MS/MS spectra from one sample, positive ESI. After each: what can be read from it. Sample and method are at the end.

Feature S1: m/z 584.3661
81.0705 48 C6H9+
85.0290 52 C4H5O2+
91.0396 27 C3H7O3+
93.0552 49 C3H9O3+
97.0288 25 C5H5O2+
97.1018 18 C7H13+
123.1171 66 C9H15+
125.0964 23 C8H13O+
127.0392 37 C6H7O3+
135.1173 18 C10H15+
145.0497 71 C6H9O4+
149.1325 19 C11H17+
151.1118 22 C10H15O+
163.0602 41 C6H11O5+
173.1177 26 C9H17O3+
177.1273 19 C12H17O+
179.1430 21 C12H19O+
189.1123 38 C9H17O4+
195.1379 34 C12H19O2+
277.2164 100 C18H29O2+
285.1695 23 C15H25O5+
295.2267 46 C18H31O3+
Interpretation: C27H54NO12+; most likely C27H50O12 as [M+NH4]+. No structure assigned. (p = 0.74). RT = 5.8 min

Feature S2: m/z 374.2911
88.0763 100 C4H10NO+
188.1647 44 C10H22NO2+ (loss of C10H18O3)
260.1854 5 C13H26NO4+ (loss of C7H14O)
321.1702 5
338.2310 4
374.2887 20 C20H40NO5+ (precursor)
Interpretation: Tentative composition C20H40NO5+. (p = 0.76). RT = 5.8 min

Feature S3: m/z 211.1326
79.0548 10 C6H7+ (loss of C6H12O3)
81.0704 48 C6H9+ (loss of C6H10O3)
83.0496 5 C5H7O+ (loss of C7H12O2)
83.0860 5 C6H11+ (loss of C6H8O3)
91.0546 25 C7H7+ (loss of C5H12O3)
93.0703 10 C7H9+ (loss of C5H10O3)
95.0495 5 C6H7O+ (loss of C6H12O2)
95.0859 9 C7H11+ (loss of C5H8O3)
97.0651 13 C6H9O+ (loss of C6H10O2)
105.0701 35 C8H9+ (loss of C4H10O3)
107.0858 11 C8H11+ (loss of C4H8O3)
109.0650 9 C7H9O+ (loss of C5H10O2)
119.0856 37 C9H11+ (loss of C3H8O3)
121.1013 21 C9H13+ (loss of C3H6O3)
123.1169 29 C9H15+ (loss of C3H4O3)
129.0699 9 C10H9+ (loss of C2H10O3)
131.0855 5 C10H11+ (loss of C2H8O3)
133.1011 11 C10H13+ (loss of C2H6O3)
147.1167 100 C11H15+ (loss of CH2O2 + H2O)
157.1010 29 C12H13+ (loss of 3 H2O)
165.1272 23 C11H17O+ (loss of CH2O2)
175.1116 25 C12H15O+ (loss of 2 H2O)
Interpretation: A weak lead: FA 12:2;O2, C12H20O4, [M+H-H2O]+. (p = 0.50). RT = 5.8 min

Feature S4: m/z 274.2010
79.0549 11 C6H7+ (loss of C8H21NO4)
81.0706 15 C6H9+ (loss of C8H19NO4)
93.0704 13 C7H9+ (loss of C7H19NO4)
95.0859 12 C7H11+ (loss of C7H17NO4)
99.0445 15 C5H7O2+ (loss of C9H21NO2)
99.0808 7 C6H11O+ (loss of C8H17NO3)
105.0704 22 C8H9+ (loss of C6H19NO4)
107.0493 7 C7H7O+ (loss of C7H21NO3)
107.0859 43 C8H11+ (loss of C6H17NO4)
109.1016 7 C8H13+ (loss of C6H15NO4)
111.0447 7 C6H7O2+ (loss of C8H21NO2)
117.0700 15 C9H9+ (loss of C5H19NO4)
122.0274 25
132.0115 36
135.0806 51 C9H11O+ (loss of C5H17NO3)
147.1170 18 C11H15+ (loss of C3H13NO4)
153.0909 47
165.1272 11 C11H17O+ (loss of C3H11NO3)
175.1486 7 C13H19+ (loss of CH9NO4)
228.1044 24
229.1434 100 C12H21O4+ (loss of C2H7N)
256.1003 23
Interpretation: Tentative composition C14H28NO4+. A better scan would help confirm this. (p = 0.79). RT = 5.8 min

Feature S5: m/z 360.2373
86.0970 6 C5H12N+
88.0398 7 C3H6NO2+
95.0860 7 C7H11+
116.1073 42 C6H14NO+
132.1021 6 C6H14NO2+
149.0962 6 C10H13O+
163.1117 9 C11H15O+ (loss of C7H19NO5)
166.1225 7 C10H16NO+ (loss of C8H18O5)
172.1333 7 C9H18NO2+ (loss of C9H16O4)
182.1540 17 C11H20NO+ (loss of C7H14O5)
184.1333 65 C10H18NO2+ (loss of C8H16O4)
191.1068 11 C12H15O2+ (loss of C6H19NO4)
208.1331 8
226.1438 38 C12H20NO3+ (loss of C6H14O3)
227.1278 8 C12H19O4+ (loss of C6H15NO2)
230.1208 6
244.1548 8 C12H22NO4+ (loss of C6H12O2)
262.1649 19 C12H24NO5+ (loss of C6H10O)
264.1955 6 C16H26NO2+ (loss of C2H8O4)
282.2063 28 C16H28NO3+ (loss of C2H6O3)
324.2168 100 C18H30NO4+ (loss of 2 H2O)
342.2265 70 C18H32NO5+ (loss of H2O)
Interpretation: C18H34NO6+; most likely C18H33NO6 as [M+H]+. No structure assigned. A better scan would help confirm this. (p = 0.80). RT = 5.8 min

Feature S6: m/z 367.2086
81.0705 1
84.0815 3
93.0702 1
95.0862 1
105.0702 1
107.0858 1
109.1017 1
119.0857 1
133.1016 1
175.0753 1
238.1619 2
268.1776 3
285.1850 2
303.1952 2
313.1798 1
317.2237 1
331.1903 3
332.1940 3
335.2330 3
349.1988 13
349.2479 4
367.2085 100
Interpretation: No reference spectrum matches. No formula scored well. Losses from the precursor: H2O to 349.1988. Small ions: 133.1016 C10H13+, 119.0857 C9H11+, 109.1017 C8H13+, 107.0858 C8H11+, 105.0702 C8H9+, 95.0862 C7H11+, 93.0702 C7H9+, 84.0815 C5H10N+, 81.0705 C6H9+. Commonly read as 84.0815 (lysine or pipecolate immonium), though other structures fit. RT = 5.8 min

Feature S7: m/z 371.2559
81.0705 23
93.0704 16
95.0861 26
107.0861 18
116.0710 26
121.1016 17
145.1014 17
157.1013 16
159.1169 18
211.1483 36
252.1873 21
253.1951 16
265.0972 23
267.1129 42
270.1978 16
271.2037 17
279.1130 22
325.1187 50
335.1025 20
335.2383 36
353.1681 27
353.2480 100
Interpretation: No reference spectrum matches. No formula scored well. Small ions: 159.1169 C12H15+, 157.1013 C12H13+, 145.1014 C11H13+, 121.1016 C9H13+, 116.0710 C5H10NO2+, 107.0861 C8H11+, 95.0861 C7H11+, 93.0704 C7H9+, 81.0705 C6H9+. RT = 5.8 min

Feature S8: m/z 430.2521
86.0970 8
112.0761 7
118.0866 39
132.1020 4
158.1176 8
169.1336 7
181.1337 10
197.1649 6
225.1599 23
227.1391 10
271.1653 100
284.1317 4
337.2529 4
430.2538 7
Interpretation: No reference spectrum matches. No formula scored well. Small ions: 158.1176 C8H16NO2+, 118.0866 C5H12NO2+, 112.0761 C6H10NO+, 86.0970 C5H12N+. RT = 5.9 min

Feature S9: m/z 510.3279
81.0695 21 C6H9+
93.0694 15 C7H9+
95.0850 17 C7H11+
97.1006 19 C7H13+
99.0798 20 C6H11O+
109.1015 18 C8H13+
110.0716 15
125.0963 29 C8H13O+
127.0392 19 C6H7O3+
149.1326 16 C11H17+
151.1118 27 C10H15O+
155.1067 18 C9H15O2+
161.1325 18 C12H17+
173.1175 39 C9H17O3+
179.1432 15 C12H19O+
189.1122 40 C9H17O4+
195.1380 37 C12H19O2+
198.0878 22
213.1481 24 C12H21O3+
277.2163 100 C18H29O2+
295.2268 32
510.3252 38 C24H48NO10+ (precursor)
Interpretation: C24H48NO10+; most likely C24H44O10 as [M+NH4]+. No structure assigned. (p = 0.87). RT = 5.9 min

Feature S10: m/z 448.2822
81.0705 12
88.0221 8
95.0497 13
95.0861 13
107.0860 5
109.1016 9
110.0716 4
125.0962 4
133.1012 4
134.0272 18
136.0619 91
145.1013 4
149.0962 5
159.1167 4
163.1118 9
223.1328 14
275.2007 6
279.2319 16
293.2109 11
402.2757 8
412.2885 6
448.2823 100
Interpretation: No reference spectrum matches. No formula scored well. Small ions: 149.0962 C10H13O+, 136.0619 C5H6N5+, 109.1016 C8H13+, 107.0860 C8H11+, 95.0861 C7H11+, 95.0497 C6H7O+, 81.0705 C6H9+. Commonly read as 136.0619 (protonated adenine), though other structures fit. RT = 5.9 min

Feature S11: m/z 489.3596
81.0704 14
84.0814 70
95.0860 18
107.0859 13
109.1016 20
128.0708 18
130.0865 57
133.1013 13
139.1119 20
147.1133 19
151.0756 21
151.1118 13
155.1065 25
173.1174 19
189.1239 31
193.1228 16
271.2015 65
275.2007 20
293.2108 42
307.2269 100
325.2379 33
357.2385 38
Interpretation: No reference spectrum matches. No formula scored well. Small ions: 173.1174 C9H17O3+, 151.1118 C10H15O+, 147.1133 C6H15N2O2+, 139.1119 C9H15O+, 133.1013 C10H13+, 130.0865 C6H12NO2+, 128.0708 C6H10NO2+, 109.1016 C8H13+, 107.0859 C8H11+, 95.0860 C7H11+, 84.0814 C5H10N+, 81.0704 C6H9+. Commonly read as 84.0814 (lysine or pipecolate immonium), though other structures fit. RT = 5.9 min

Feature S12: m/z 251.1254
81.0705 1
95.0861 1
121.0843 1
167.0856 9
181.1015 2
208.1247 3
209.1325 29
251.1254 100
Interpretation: Ion formula C12H20NaO4+; adduct and structure open. Another ion of the same compound would help confirm this. RT = 5.9 min

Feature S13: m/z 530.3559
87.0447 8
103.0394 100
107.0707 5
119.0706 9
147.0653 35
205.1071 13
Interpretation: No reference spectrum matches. Ranked ion formulas (unconfirmed): C28H49N3NaO5+ (score 0.14, explains 97%). Small ions: 119.0706 C5H11O3+, 103.0394 C4H7O3+, 87.0447 C4H7O2+. RT = 5.9 min

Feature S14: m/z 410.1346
81.0704 5 C6H9+
93.0703 4 C7H9+
149.1326 5
173.1172 5
195.1380 10
206.0839 5
213.1483 6
263.0814 100 C16H11N2O2+ (loss of C5H9NO4)
275.2006 6
277.2162 21
281.0920 49 C16H13N2O3+ (loss of C5H7NO3)
293.2108 14
295.2266 11
309.0868 83 C17H13N2O4+ (loss of C4H7NO2)
364.1285 4 C20H18N3O4+ (loss of CH2O2)
392.1239 26 C21H18N3O5+ (loss of H2O)
410.1345 40 C21H20N3O6+ (precursor)
Interpretation: C21H20N3O6+; most likely C21H19N3O6 as [M+H]+. No structure assigned. (p = 0.77). RT = 5.9 min.
Structure candidates for C21H19N3O6 [M+H]+, most likely first: CC(O)C(NC(=O)c1cc2c([nH]c3ccccc32)c(-c2ccc(CO)o2)n1)C(=O)O (in silico) (15%); not listed (85%)

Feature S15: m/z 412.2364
79.0549 9 C6H7+
81.0705 20 C6H9+
93.0704 14 C7H9+
95.0860 15 C7H11+
105.0704 9 C8H9+
107.0860 12 C8H11+
109.1016 45 C8H13+
119.0858 11 C9H11+
121.1015 17 C9H13+
133.1015 10 C10H13+
135.1169 11 C10H15+
137.0961 11 C9H13O+
139.1118 11 C9H15O+
149.1327 11 C11H17+
155.1067 42 C9H15O2+
173.1174 100 C9H17O3+
195.1382 9 C12H19O2+
277.2163 93
295.2268 31
341.1801 8 C18H29O4S+ (loss of H9NO3)
359.1884 26 C18H31O5S+ (loss of 2 H2O + NH3)
412.2321 31 C18H38NO7S+ (precursor)
Interpretation: C18H38NO7S+; most likely C18H34O7S as [M+NH4]+. No structure assigned. (p = 0.77). RT = 5.9 min

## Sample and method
Mass spectrometer: Q Exactive
Preparation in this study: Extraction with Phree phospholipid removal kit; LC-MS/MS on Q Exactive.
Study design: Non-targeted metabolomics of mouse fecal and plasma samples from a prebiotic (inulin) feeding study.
Run details: run type: pooled QC
Project: Plasma and Fecal Samples
Keywords: metabolomics, plasma
